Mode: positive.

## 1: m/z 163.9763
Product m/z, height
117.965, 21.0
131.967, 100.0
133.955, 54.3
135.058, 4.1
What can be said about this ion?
Likely inorganic or metal-containing ion. A better scan would help confirm this. (p = 0.65). RT 1097 s.

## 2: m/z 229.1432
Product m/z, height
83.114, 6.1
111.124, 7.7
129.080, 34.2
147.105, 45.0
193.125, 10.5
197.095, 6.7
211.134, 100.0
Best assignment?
Ion formula probably C12H21O4+. A better scan would help confirm this. (p = 0.87). RT 1098 s.
Peak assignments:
- 211.134 C12H19O3+ loss of H2O

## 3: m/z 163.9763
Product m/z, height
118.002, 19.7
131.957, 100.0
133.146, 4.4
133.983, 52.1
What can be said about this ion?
Likely inorganic or metal-containing ion. A better scan would help confirm this. (p = 0.66). RT 1098 s.

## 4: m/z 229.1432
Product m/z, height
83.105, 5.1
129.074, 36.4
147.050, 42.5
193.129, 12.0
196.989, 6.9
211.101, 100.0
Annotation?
The ion is C12H21O4+. A better scan would help confirm this. Much of the strong signal is not assigned to this ion. RT 1099 s.

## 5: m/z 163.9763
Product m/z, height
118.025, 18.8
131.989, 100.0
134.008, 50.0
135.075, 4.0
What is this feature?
Likely inorganic or metal-containing ion. A better scan would help confirm this. (p = 0.77). RT 1099 s.

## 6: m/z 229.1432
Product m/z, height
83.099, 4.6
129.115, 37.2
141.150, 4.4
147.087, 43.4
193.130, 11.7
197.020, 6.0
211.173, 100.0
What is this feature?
Ion formula probably C12H21O4+. A better scan would help confirm this. Much of the strong signal is not assigned to this ion. RT 1100 s.

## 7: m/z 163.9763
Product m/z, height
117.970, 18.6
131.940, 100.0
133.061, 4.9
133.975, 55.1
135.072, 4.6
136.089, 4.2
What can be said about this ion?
Likely inorganic or metal-containing ion. A better scan would help confirm this. (p = 0.73). RT 1101 s.

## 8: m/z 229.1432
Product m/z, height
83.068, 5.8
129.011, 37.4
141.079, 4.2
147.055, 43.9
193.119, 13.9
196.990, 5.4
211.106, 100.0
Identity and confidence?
The ion is C12H21O4+. A better scan would help confirm this. Much of the strong signal is not assigned to this ion. RT 1101 s.

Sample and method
Organism or sample type: Homo sapiens
MS platform: LTQ Orbitrap Velos (Thermo Scientific)
Run details: material: maternal plasma
Study: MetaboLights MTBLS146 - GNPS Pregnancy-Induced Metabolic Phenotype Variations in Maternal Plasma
Tags: Homo sapiens
